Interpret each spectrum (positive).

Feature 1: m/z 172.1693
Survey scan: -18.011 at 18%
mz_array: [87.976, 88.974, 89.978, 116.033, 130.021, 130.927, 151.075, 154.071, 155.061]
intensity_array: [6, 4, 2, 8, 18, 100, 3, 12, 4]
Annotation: Ion formula probably C10H22NO+. Some main peaks are unassigned, so the spectrum may be mixed. tR 309 s. CE 35.

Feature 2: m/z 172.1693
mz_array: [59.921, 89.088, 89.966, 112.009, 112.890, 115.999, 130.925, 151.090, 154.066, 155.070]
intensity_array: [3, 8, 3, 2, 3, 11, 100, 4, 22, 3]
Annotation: Ion formula probably C10H22NO+. This scan alone may not settle the call. Some main peaks are unassigned, so the spectrum may be mixed. The spectrum may be mixed. tR 307 s. CE 35.

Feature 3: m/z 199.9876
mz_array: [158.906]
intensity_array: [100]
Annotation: Likely inorganic or metal-containing ion. (p = 0.65). tR 310 s. CE 35.

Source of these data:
Mass spectrometer: LTQ-FT (Thermo Fisher Scientific)
Sample metadata: blank injection
Data set: LC-MS analysis of parsley
